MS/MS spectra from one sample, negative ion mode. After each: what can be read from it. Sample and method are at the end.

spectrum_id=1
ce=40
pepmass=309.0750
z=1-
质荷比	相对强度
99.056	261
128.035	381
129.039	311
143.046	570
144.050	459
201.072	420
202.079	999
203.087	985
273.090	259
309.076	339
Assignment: Fragments with one fitting formula: 143.046 C5H7N2O3-, 128.035 C5H6NO3-, 99.056 C4H7N2O-. No formula scored well. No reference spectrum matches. Eluted at 303 s.

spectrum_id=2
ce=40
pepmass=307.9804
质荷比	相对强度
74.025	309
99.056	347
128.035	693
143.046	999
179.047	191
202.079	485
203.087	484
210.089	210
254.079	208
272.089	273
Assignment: Fragments with one fitting formula: 128.035 C5H6NO3-, 99.056 C4H7N2O-, 74.025 C2H4NO2-. Often a marker: 74.025 (glycinate); isomers are possible. No formula scored well. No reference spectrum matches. The spectrum may be mixed. Eluted at 304 s.

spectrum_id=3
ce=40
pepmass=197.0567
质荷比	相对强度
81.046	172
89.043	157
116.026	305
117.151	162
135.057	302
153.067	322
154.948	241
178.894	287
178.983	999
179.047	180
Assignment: Best ion formula, uncertain: C8H9N2O4-. Eluted at 304 s.

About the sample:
Mass spectrometer: Thermo Orbitrap Exploris 120
Run type: pooled QC
Sample: material: Colon; chromatography: HILIC; Premier ZHILIC column (2.1 × 100 mm, 1.7 μm)
Dataset: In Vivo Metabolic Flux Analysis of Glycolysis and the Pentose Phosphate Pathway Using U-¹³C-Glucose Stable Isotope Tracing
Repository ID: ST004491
